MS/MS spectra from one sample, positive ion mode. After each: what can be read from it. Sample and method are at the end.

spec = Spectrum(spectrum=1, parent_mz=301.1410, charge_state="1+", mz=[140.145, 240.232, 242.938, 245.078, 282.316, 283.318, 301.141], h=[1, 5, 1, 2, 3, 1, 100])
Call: Neutral losses: C4H8 to 245.078. By mass alone: 140.145 C9H18N+. Eluted at 39.0 min.

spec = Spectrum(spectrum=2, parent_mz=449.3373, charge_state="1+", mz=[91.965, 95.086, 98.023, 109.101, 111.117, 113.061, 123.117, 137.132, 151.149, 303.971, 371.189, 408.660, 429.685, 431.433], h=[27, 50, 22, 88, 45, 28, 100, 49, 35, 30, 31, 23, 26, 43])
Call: By mass alone: 151.149 C11H19+, 137.132 C10H17+, 123.117 C9H15+, 111.117 C8H15+, 109.101 C8H13+, 95.086 C7H11+. Ranked ion formulas (unconfirmed): C26H45N2O4+, score 0.49. Eluted at 37.7 min.

spec = Spectrum(spectrum=3, parent_mz=367.3571, charge_state="1+", mz=[95.086, 97.101, 107.085, 109.101, 111.117, 121.101, 123.117, 125.133, 137.133, 149.132, 159.117, 322.310, 324.362, 349.344], h=[46, 92, 28, 100, 78, 28, 80, 30, 33, 27, 23, 90, 83, 37], assignment=["C7H11+", "C7H13+", "C8H11+", "C8H13+", "C8H15+", "C9H13+", "C9H15+", "C9H17+", "C10H17+", "C11H17+", "", "", "", "C24H45O+ loss of H2O"])
Call: Ion C24H47O2+, likely [M+H]+ of C24H46O2; structure open. Confidence 0.78. Eluted at 39.5 min.

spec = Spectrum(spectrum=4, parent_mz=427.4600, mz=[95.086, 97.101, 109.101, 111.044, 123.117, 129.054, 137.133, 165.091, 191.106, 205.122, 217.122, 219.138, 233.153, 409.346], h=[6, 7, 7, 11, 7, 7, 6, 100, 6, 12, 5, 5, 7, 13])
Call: By mass alone: 137.133 C10H17+, 123.117 C9H15+, 109.101 C8H13+, 97.101 C7H13+, 95.086 C7H11+. Eluted at 39.8 min.

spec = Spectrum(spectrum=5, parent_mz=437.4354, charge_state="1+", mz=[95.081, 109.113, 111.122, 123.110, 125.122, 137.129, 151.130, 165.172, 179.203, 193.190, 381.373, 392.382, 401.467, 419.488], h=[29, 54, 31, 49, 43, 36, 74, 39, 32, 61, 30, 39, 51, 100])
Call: Ion formula C29H57O2+; adduct and structure open. A better scan would help confirm this. Much of the strong signal is not assigned to this ion. Eluted at 38.7 min.

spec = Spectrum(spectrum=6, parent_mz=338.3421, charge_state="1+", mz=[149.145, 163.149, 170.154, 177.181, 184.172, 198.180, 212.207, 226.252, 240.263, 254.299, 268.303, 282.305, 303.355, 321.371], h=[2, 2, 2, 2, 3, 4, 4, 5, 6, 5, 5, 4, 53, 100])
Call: Ion formula C22H44NO+; adduct and structure open. A better scan would help confirm this. Much of the strong signal is not assigned to this ion. Eluted at 38.5 min.

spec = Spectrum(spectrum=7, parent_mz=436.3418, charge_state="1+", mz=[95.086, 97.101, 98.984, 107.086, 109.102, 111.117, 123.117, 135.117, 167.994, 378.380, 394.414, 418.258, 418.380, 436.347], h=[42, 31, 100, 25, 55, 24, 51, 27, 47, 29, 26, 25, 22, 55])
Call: By mass alone: 135.117 C10H15+, 123.117 C9H15+, 111.117 C8H15+, 109.102 C8H13+, 107.086 C8H11+, 97.101 C7H13+, 95.086 C7H11+. Eluted at 41.2 min.

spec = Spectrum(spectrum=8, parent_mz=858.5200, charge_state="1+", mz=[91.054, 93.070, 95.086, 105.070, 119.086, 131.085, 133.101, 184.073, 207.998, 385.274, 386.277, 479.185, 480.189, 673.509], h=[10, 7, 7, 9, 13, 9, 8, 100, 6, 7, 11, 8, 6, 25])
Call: By mass alone: 133.101 C10H13+, 131.085 C10H11+, 119.086 C9H11+, 105.070 C8H9+, 95.086 C7H11+, 93.070 C7H9+, 91.054 C7H7+. Eluted at 37.5 min.

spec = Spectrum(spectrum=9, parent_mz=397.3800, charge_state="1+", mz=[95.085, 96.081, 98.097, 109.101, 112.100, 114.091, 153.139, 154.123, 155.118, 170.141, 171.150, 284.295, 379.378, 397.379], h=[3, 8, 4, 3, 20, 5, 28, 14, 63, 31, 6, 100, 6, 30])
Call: By mass alone: 153.139 C9H17N2+, 96.081 C6H10N+. Ranked ion formulas (unconfirmed): C24H49N2O2+, score 0.19. Eluted at 41.1 min.

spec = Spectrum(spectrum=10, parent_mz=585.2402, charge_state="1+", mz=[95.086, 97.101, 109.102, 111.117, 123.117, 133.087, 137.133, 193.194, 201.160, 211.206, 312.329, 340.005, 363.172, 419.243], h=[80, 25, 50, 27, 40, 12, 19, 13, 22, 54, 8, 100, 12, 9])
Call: By mass alone: 137.133 C10H17+, 123.117 C9H15+, 111.117 C8H15+, 109.102 C8H13+, 97.101 C7H13+, 95.086 C7H11+. Eluted at 38.1 min.

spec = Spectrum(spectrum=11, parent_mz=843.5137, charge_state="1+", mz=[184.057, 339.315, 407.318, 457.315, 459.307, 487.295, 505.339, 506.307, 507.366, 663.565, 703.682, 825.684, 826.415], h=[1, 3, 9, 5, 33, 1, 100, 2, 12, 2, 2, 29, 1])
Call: Ion formula probably C46H77NaO10P+. A better scan would help confirm this. Eluted at 40.6 min.

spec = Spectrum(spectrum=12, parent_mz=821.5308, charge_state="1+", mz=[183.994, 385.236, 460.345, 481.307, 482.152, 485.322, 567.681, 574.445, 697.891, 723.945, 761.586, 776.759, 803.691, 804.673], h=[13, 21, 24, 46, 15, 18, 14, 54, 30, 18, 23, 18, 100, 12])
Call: Ion formula probably C46H78O10P+. A better scan would help confirm this. Much of the strong signal is not assigned to this ion. Eluted at 41.4 min.

spec = Spectrum(spectrum=13, parent_mz=864.5731, charge_state="1+", mz=[146.981, 148.071, 161.190, 183.865, 184.073, 274.959, 276.219, 341.304, 545.772, 584.109, 653.915, 681.504, 776.938, 805.494], h=[4, 4, 3, 4, 100, 3, 3, 4, 3, 3, 3, 69, 3, 29], assignment=["", "", "", "", "C5H15NO4P+", "", "", "", "", "", "", "", "", ""])
Call: Ion formula probably C48H83NO10P+. Confidence 0.84. Eluted at 41.2 min.

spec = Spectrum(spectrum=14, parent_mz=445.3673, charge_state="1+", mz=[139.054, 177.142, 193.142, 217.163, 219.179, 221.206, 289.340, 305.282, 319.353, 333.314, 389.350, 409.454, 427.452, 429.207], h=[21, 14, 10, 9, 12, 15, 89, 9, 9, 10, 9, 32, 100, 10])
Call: Ion formula probably C29H49O3+. A better scan would help confirm this. Much of the strong signal is not assigned to this ion. Eluted at 40.4 min.

spec = Spectrum(spectrum=15, parent_mz=433.3311, charge_state="1+", mz=[98.984, 107.916, 123.117, 149.023, 153.146, 167.154, 196.240, 202.179, 210.950, 244.195, 319.682, 364.925, 368.949], h=[38, 3, 5, 100, 3, 3, 3, 3, 7, 3, 3, 3, 3], assignment=["", "", "C9H15+", "C8H5O3+", "", "", "", "", "", "", "", "", ""])
Call: Ion formula probably C27H45O4+. Confidence 0.58. Eluted at 40.6 min.
Possible structures for C27H44O4 [M+H]+ (probability): 2-O-decyl 1-O-nonyl benzene-1,2-dicarboxylate, CCCCCCCCCCOC(=O)c1ccccc1C(=O)OCCCCCCCCC (0.16); not listed (0.84)

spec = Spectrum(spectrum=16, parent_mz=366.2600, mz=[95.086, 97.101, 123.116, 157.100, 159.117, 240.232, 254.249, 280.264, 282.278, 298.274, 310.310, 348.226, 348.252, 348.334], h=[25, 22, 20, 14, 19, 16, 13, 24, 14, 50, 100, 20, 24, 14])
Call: Neutral losses: H2O to 348.252. By mass alone: 159.117 C12H15+, 123.116 C9H15+, 97.101 C7H13+, 95.086 C7H11+. Eluted at 40.2 min.

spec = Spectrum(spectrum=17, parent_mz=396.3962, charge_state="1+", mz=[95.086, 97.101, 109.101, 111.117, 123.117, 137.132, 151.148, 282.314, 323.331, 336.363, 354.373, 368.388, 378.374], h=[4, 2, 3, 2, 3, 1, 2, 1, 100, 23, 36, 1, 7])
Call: Ranked ion formulas (unconfirmed): C24H50N3O+, score 0.17. Eluted at 37.8 min.

spec = Spectrum(spectrum=18, parent_mz=886.5574, charge_state="1+", mz=[132.924, 184.073, 207.780, 231.984, 463.343, 503.189, 569.639, 626.509, 679.702, 719.442, 722.577, 771.713], h=[5, 100, 4, 4, 4, 12, 4, 4, 4, 5, 4, 4], assignment=["", "C5H15NO4P+", "", "C3H7NO9P+", "C28H47O5+", "", "", "", "", "", "", ""])
Call: Tentatively the lipid PC 42:10;O2 (C50H80NO10P, [M+H]+). Confidence 0.55. Eluted at 37.9 min.

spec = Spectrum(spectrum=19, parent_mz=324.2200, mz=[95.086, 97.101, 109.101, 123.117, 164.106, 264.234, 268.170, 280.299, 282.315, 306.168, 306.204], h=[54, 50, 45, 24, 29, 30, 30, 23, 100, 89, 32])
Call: By mass alone: 123.117 C9H15+, 109.101 C8H13+, 97.101 C7H13+, 95.086 C7H11+. Eluted at 40.2 min.

spec = Spectrum(spectrum=20, parent_mz=384.3838, charge_state="1+", mz=[109.101, 153.139, 155.118, 156.122, 170.141, 248.245, 271.283, 298.310, 323.331, 324.363, 338.379, 366.325, 366.373, 384.384], h=[1, 1, 3, 1, 2, 1, 2, 2, 17, 2, 11, 1, 21, 100], assignment=["C8H13+", "", "", "", "", "", "", "C19H40NO+ loss of C5H10O", "C22H43O+ loss of C2H7NO", "C22H46N+ loss of C2H4O2", "C23H48N+ loss of CH2O2", "", "C24H48NO+ loss of H2O", "C24H50NO2+ (precursor)"])
Call: Ion C24H50NO2+, likely [M+H]+ of C24H49NO2; structure open. Confidence 0.75. Eluted at 38.7 min.
Possible structures for C24H49NO2 [M+H]+ (probability): NAE 22:0, CCCCCCCCCCCCCCCCCCCCCC(=O)NCCO (0.29); not listed (0.71)

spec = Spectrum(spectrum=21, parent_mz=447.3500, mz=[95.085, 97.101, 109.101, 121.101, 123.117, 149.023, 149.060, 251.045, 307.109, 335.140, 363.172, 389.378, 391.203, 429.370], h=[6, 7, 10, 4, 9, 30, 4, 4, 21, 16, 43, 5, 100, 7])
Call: By mass alone: 123.117 C9H15+, 109.101 C8H13+, 97.101 C7H13+, 95.085 C7H11+. Eluted at 40.2 min.

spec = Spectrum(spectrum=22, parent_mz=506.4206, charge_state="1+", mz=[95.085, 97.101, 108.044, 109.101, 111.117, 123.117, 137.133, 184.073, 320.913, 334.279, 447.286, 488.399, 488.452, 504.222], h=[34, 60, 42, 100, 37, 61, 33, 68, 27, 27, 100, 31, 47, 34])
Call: By mass alone: 137.133 C10H17+, 123.117 C9H15+, 111.117 C8H15+, 109.101 C8H13+, 97.101 C7H13+, 95.085 C7H11+. Eluted at 38.5 min.

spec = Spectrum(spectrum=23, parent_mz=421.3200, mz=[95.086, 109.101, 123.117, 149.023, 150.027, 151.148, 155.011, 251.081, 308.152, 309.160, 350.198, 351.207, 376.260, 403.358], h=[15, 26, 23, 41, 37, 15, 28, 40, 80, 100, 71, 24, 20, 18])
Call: By mass alone: 151.148 C11H19+, 123.117 C9H15+, 109.101 C8H13+, 95.086 C7H11+. Eluted at 38.3 min.

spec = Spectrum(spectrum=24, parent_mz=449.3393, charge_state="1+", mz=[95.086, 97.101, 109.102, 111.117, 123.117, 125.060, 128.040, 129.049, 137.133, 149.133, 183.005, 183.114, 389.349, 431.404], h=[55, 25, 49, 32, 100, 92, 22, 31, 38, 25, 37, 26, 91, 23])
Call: By mass alone: 149.133 C11H17+, 137.133 C10H17+, 123.117 C9H15+, 111.117 C8H15+, 109.102 C8H13+, 97.101 C7H13+, 95.086 C7H11+. Eluted at 38.8 min.

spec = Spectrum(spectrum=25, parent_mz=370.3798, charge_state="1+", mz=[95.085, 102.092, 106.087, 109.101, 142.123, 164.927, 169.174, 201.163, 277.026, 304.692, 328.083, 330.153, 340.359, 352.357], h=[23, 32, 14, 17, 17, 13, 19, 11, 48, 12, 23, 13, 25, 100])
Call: By mass alone: 109.101 C8H13+, 106.087 C4H12NO2+, 95.085 C7H11+. Eluted at 38.1 min.

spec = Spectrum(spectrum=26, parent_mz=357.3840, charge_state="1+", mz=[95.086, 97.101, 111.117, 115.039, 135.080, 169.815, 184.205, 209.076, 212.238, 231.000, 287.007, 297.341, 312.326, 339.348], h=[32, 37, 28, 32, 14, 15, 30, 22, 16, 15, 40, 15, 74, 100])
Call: Neutral losses: C2H7N to 312.326. By mass alone: 115.039 C5H7O3+, 111.117 C8H15+, 97.101 C7H13+, 95.086 C7H11+. Eluted at 38.1 min.

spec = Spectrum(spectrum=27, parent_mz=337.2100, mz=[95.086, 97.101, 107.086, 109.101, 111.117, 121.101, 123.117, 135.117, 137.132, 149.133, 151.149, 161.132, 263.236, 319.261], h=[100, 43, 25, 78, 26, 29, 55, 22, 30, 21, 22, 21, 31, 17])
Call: By mass alone: 161.132 C12H17+, 151.149 C11H19+, 149.133 C11H17+, 137.132 C10H17+, 135.117 C10H15+, 123.117 C9H15+, 121.101 C9H13+, 111.117 C8H15+, 109.101 C8H13+, 107.086 C8H11+, 97.101 C7H13+, 95.086 C7H11+. Ranked ion formulas (unconfirmed): C18H29N2O4+, score 0.11. Eluted at 39.0 min.

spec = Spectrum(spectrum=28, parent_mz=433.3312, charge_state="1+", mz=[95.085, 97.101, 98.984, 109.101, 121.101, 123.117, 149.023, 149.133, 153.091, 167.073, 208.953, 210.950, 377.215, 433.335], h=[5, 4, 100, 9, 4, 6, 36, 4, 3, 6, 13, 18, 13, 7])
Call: By mass alone: 123.117 C9H15+, 109.101 C8H13+. Eluted at 39.5 min.

spec = Spectrum(spectrum=29, parent_mz=387.3261, charge_state="1+", mz=[135.080, 149.060, 173.096, 177.091, 187.112, 201.127, 219.138, 243.175, 331.146, 387.326], h=[1, 1, 12, 2, 1, 68, 5, 2, 3, 100], assignment=["", "", "C12H13O+", "", "", "C14H17O+ loss of C12H26O", "C14H19O2+ loss of C12H24", "", "", "C26H43O2+ (precursor)"])
Call: Ion formula probably C26H43O2+. Confidence 0.64. Eluted at 38.9 min.

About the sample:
Organism: Mus musculus; MERS coronavirus
Instrument: LTQ Orbitrap Velos
Dose: 5x10^6 pfu
Time: day 7
Method: lipidomics LC-MS/MS positive mode, LTQ Orbitrap Velos, HSS T3
Material: lung
Strain: C57BL/6J-hDPP4
Treatment: icMERS-CoV MA1 infection, 5x10^6 pfu
Data set: Mouse lung lipidome response to an icMERS coronavirus MM001
